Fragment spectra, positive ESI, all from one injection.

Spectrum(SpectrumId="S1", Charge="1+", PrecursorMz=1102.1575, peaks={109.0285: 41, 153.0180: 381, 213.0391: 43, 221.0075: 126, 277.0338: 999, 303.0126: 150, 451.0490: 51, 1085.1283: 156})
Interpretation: C46H40NO31+; most likely C46H36O31 as [M+NH4]+. No structure assigned. Retention time: 3.8 min.
Candidates for C46H36O31 [M+NH4]+, with the chance of each: 0.07 O=C(OC1OC2COC(=O)c3cc(O)c(O)c(O)c3-c3c(cc(O)c(O)c3O)C(=O)OC3C2OC(=O)C24CC5(O)OC6(OCC(O)C6O)C2OC2(O)C4c4c(cc(O)c(O)c4OC52O)C(=O)OC13)c1cc(O)c(O)c(O)c1; 0.04 O=C(OC1OC2COC(=O)c3cc(O)c(O)c(O)c3-c3c(cc(O)c(O)c3O)C(=O)OC3C2OC(=O)C24CC5(O)OC6(OCC(O)C6O)C2OC5(O)C2(O)Oc5c(O)c(O)cc(c5C42)C(=O)OC13)c1cc(O)c(O)c(O)c1; 0.89 none of these
Fragment ions: m/z 1085.1283 C46H37O31+ (loss of NH3); m/z 451.0490 C19H15O13+; m/z 277.0338 C13H9O7+; m/z 213.0391 C9H9O6+; m/z 153.0180 C7H5O4+; m/z 109.0285 C6H5O2+

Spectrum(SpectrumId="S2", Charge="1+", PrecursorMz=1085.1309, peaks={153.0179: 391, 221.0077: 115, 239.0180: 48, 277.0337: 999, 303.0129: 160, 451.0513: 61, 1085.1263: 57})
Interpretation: [M+H]+ of C46H36O31; a weak lead is O=C(OC1OC2COC(=O)c3cc(O)c(O)c(O)c3-c3c(cc(O)c(O)c3O)C(=O)OC3C2OC(=O)C24CC5(O)OC6(OCC(O)C6O)C2OC5(O)C2(O)Oc5c(O)c(O)cc(c5C42)C(=O)OC13)c1cc(O)c(O)c(O)c1 or something close to it. Class: Tannins. Retention time: 3.8 min.
Candidates for C46H36O31 [M+H]+, with the chance of each: 0.13 O=C(OC1OC2COC(=O)c3cc(O)c(O)c(O)c3-c3c(cc(O)c(O)c3O)C(=O)OC3C2OC(=O)C24CC5(O)OC6(OCC(O)C6O)C2OC2(O)C4c4c(cc(O)c(O)c4OC52O)C(=O)OC13)c1cc(O)c(O)c(O)c1; 0.04 O=C(OC1OC2COC(=O)c3cc(O)c(O)c(O)c3-c3c(cc(O)c(O)c3O)C(=O)OC3C2OC(=O)C24CC5(O)OC6(OCC(O)C6O)C2OC5(O)C2(O)Oc5c(O)c(O)cc(c5C42)C(=O)OC13)c1cc(O)c(O)c(O)c1; 0.83 none of these
Fragment ions: m/z 1085.1263 C46H37O31+ (precursor); m/z 451.0513 C19H15O13+; m/z 277.0337 C13H9O7+; m/z 239.0180 C10H7O7+; m/z 153.0179 C7H5O4+

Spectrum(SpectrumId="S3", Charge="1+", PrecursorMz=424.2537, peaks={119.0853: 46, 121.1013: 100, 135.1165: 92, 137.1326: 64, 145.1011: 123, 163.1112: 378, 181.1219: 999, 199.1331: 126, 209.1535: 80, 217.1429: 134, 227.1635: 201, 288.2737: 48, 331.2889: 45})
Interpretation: Tentative composition C19H38NO9+. Retention time: 4.1 min.
Fragment ions: m/z 227.1635 C13H23O3+; m/z 217.1429 C11H21O4+; m/z 209.1535 C13H21O2+; m/z 199.1331 C11H19O3+; m/z 181.1219 C11H17O2+; m/z 163.1112 C11H15O+; m/z 145.1011 C11H13+; m/z 137.1326 C10H17+; m/z 135.1165 C10H15+; m/z 121.1013 C9H13+; m/z 119.0853 C9H11+

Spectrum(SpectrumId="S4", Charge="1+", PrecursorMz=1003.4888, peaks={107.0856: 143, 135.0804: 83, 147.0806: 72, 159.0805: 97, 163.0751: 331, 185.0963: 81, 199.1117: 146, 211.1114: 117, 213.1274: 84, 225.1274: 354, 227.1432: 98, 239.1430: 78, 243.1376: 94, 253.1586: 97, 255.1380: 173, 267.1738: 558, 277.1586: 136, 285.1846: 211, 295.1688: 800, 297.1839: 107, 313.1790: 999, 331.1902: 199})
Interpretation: Small ions: 135.0804 C9H11O+, 107.0856 C8H11+. Retention time: 4.2 min.

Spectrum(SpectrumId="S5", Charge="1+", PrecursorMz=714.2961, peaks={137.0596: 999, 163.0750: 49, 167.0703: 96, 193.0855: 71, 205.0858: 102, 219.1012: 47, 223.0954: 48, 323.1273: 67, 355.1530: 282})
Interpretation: C33H48NO16+; most likely C33H44O16 as [M+NH4]+. No structure assigned. Retention time: 4.2 min.
Fragment ions: m/z 355.1530 C21H23O5+; m/z 323.1273 C20H19O4+; m/z 219.1012 C13H15O3+; m/z 205.0858 C12H13O3+; m/z 193.0855 C11H13O3+; m/z 167.0703 C9H11O3+; m/z 163.0750 C10H11O2+; m/z 137.0596 C8H9O2+

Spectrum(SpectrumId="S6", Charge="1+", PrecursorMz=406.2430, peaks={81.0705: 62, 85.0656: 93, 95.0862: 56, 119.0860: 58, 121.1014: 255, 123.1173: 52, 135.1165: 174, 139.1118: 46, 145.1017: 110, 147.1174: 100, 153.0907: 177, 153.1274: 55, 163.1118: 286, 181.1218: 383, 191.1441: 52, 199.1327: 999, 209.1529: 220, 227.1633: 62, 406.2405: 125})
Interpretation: C19H36NO8+; most likely C19H32O8 as [M+NH4]+. No structure assigned. Retention time: 4.3 min.
Fragment ions: m/z 406.2405 C19H36NO8+ (precursor); m/z 227.1633 C13H23O3+; m/z 209.1529 C13H21O2+; m/z 199.1327 C11H19O3+; m/z 181.1218 C11H17O2+; m/z 163.1118 C11H15O+; m/z 153.1274 C10H17O+; m/z 153.0907 C9H13O2+; m/z 147.1174 C11H15+; m/z 145.1017 C11H13+; m/z 139.1118 C9H15O+; m/z 135.1165 C10H15+; m/z 123.1173 C9H15+; m/z 121.1014 C9H13+; m/z 119.0860 C9H11+; m/z 95.0862 C7H11+; m/z 85.0656 C5H9O+; m/z 81.0705 C6H9+

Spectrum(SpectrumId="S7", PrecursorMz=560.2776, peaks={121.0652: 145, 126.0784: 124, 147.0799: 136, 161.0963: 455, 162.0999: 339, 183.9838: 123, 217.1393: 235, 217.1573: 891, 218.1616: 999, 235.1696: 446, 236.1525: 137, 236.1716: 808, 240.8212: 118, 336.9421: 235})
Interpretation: Ion formula C27H43O12+; adduct and structure open. What was isolated is the M+1 isotope of that ion. Retention time: 4.5 min.

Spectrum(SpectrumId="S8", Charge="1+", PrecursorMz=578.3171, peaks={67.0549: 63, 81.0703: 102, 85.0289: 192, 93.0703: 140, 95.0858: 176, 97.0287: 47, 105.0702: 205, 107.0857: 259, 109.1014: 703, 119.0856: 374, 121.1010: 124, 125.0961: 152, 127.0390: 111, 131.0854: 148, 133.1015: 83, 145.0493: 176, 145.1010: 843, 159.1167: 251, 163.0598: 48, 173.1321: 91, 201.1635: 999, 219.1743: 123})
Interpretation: C27H48NO12+; most likely C27H44O12 as [M+NH4]+. No structure assigned. Retention time: 4.8 min.
Fragment ions: m/z 219.1743 C15H23O+; m/z 201.1635 C15H21+; m/z 173.1321 C13H17+; m/z 163.0598 C6H11O5+; m/z 159.1167 C12H15+; m/z 145.1010 C11H13+; m/z 145.0493 C6H9O4+; m/z 133.1015 C10H13+; m/z 131.0854 C10H11+; m/z 127.0390 C6H7O3+; m/z 125.0961 C8H13O+; m/z 121.1010 C9H13+; m/z 119.0856 C9H11+; m/z 109.1014 C8H13+; m/z 107.0857 C8H11+; m/z 105.0702 C8H9+; m/z 97.0287 C5H5O2+; m/z 95.0858 C7H11+; m/z 93.0703 C7H9+; m/z 85.0289 C4H5O2+; m/z 81.0703 C6H9+; m/z 67.0549 C5H7+

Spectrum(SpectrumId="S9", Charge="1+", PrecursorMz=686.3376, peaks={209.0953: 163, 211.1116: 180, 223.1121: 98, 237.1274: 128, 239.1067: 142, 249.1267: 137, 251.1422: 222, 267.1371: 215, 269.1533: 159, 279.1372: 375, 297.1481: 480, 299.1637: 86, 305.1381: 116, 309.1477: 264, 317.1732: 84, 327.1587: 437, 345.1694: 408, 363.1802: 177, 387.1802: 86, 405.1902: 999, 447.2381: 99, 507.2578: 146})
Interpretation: Tentative composition C33H52NO14+. Retention time: 5.0 min.
Fragment ions: m/z 507.2578 C27H39O9+; m/z 447.2381 C25H35O7+; m/z 405.1902 C22H29O7+; m/z 387.1802 C22H27O6+; m/z 363.1802 C20H27O6+; m/z 345.1694 C20H25O5+; m/z 327.1587 C20H23O4+; m/z 309.1477 C20H21O3+; m/z 305.1381 C17H21O5+; m/z 299.1637 C19H23O3+; m/z 297.1481 C19H21O3+; m/z 279.1372 C19H19O2+; m/z 269.1533 C18H21O2+; m/z 267.1371 C18H19O2+; m/z 251.1422 C18H19O+; m/z 249.1267 C18H17O+; m/z 239.1067 C16H15O2+; m/z 237.1274 C17H17O+; m/z 223.1121 C16H15O+; m/z 211.1116 C15H15O+; m/z 209.0953 C15H13O+

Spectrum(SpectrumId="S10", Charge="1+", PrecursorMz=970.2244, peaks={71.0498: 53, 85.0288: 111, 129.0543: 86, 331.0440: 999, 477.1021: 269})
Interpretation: C44H44NO24+; most likely C22H20O12 as [2M+NH4]+. No structure assigned. This ion alone may not settle the call. Retention time: 5.2 min.
Fragment ions: m/z 477.1021 C22H21O12+; m/z 331.0440 C16H11O8+; m/z 129.0543 C6H9O3+; m/z 85.0288 C4H5O2+; m/z 71.0498 C4H7O+

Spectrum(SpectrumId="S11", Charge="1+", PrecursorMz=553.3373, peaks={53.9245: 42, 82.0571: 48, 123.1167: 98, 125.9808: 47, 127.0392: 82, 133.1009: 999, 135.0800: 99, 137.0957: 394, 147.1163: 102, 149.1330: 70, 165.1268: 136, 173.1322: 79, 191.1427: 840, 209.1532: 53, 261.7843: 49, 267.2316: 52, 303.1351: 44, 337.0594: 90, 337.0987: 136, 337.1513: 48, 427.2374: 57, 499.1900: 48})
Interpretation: Candidate ion formulas, none certain: C30H49O9+ (72% of fragment height). If C30H49O9+: fragments: 267.2316 C17H31O2+, 209.1532 C13H21O2+, 191.1427 C13H19O+, 173.1322 C13H17+, 165.1268 C11H17O+, 149.1330 C11H17+, 147.1163 C11H15+, 137.0957 C9H13O+, 135.0800 C9H11O+, 133.1009 C10H13+, 127.0392 C6H7O3+, 123.1167 C9H15+. Retention time: 5.7 min.

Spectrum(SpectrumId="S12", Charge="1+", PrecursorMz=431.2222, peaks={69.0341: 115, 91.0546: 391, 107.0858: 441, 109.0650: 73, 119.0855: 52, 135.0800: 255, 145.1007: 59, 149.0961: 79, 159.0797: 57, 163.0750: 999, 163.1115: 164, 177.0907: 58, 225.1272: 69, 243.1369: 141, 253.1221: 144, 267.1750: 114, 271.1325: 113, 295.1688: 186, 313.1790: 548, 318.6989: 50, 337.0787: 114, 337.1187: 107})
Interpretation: Tentative composition C28H31O4+. Retention time: 5.7 min.
Fragment ions: m/z 313.1790 C20H25O3+; m/z 295.1688 C20H23O2+; m/z 271.1325 C17H19O3+; m/z 267.1750 C19H23O+; m/z 253.1221 C17H17O2+; m/z 243.1369 C16H19O2+; m/z 225.1272 C16H17O+; m/z 177.0907 C11H13O2+; m/z 163.1115 C11H15O+; m/z 163.0750 C10H11O2+; m/z 159.0797 C11H11O+; m/z 149.0961 C10H13O+; m/z 145.1007 C11H13+; m/z 135.0800 C9H11O+; m/z 119.0855 C9H11+; m/z 109.0650 C7H9O+; m/z 107.0858 C8H11+; m/z 91.0546 C7H7+; m/z 69.0341 C4H5O+

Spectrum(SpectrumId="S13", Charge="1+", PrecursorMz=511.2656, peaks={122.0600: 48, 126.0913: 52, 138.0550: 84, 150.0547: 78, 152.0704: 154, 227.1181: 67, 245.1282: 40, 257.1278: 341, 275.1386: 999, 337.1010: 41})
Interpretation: Candidate ion formulas, none certain: C26H43N2O4S2+ (89% of fragment height); C25H39N2O9+ (85% of fragment height). Small ions: 152.0704 C8H10NO2+, 138.0550 C7H8NO2+, 126.0913 C7H12NO+. Retention time: 5.9 min.

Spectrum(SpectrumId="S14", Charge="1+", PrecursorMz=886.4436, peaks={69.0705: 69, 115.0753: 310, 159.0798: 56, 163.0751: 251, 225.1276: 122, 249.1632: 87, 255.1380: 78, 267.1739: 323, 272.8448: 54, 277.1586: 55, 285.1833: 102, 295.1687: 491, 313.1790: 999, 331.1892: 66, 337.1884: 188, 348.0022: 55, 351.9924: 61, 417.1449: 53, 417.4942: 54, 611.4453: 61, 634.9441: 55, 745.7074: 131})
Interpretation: Tentative composition C43H68NO18+. Retention time: 6.1 min.
Fragment ions: m/z 337.1884 C18H27NO5+•; m/z 331.1892 C20H27O4+; m/z 313.1790 C20H25O3+; m/z 295.1687 C20H23O2+; m/z 277.1586 C20H21O+; m/z 267.1739 C19H23O+; m/z 255.1380 C17H19O2+; m/z 249.1632 C19H21+; m/z 225.1276 C16H17O+; m/z 163.0751 C10H11O2+; m/z 159.0798 C11H11O+; m/z 115.0753 C6H11O2+; m/z 69.0705 C5H9+

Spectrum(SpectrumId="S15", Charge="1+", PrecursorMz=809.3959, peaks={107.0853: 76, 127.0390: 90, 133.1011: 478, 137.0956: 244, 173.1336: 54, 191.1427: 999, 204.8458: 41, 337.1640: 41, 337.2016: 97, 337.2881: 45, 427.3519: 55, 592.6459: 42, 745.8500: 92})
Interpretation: Tentative composition C41H61O16+. This scan alone may not settle the call. Retention time: 6.1 min.
Fragment ions: m/z 337.2881 C25H37+; m/z 337.2016 C19H29O5+; m/z 337.1640 C18H25O6+; m/z 191.1427 C13H19O+; m/z 137.0956 C9H13O+; m/z 133.1011 C10H13+; m/z 127.0390 C6H7O3+; m/z 107.0853 C8H11+

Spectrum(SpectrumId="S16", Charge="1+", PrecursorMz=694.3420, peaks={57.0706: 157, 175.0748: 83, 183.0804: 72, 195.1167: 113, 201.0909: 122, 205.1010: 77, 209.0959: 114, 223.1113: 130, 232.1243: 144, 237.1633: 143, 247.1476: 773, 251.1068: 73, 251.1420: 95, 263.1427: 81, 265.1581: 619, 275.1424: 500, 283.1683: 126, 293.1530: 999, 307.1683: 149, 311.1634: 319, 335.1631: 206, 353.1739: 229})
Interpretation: Candidate ion formulas, none certain: C35H52NO13+ (92% of fragment height). Retention time: 8.1 min.

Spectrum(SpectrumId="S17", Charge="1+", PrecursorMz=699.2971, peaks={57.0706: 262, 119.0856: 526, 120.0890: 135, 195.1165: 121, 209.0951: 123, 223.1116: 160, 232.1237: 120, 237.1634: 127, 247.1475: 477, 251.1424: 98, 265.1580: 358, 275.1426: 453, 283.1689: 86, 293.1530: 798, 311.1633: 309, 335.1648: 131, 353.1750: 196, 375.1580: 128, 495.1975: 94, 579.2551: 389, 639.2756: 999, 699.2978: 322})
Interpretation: Losses from the precursor: C2H4O2 to 639.2756. Small ions: 119.0856 C9H11+. Retention time: 8.1 min.

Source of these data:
Source: Euphorbia jansenvillensis
Acquired on: Orbitrap Fusion
Sample metadata: material: stem; setting: botanical garden, adult live plants
Title: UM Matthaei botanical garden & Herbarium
Keywords: Plant peptides
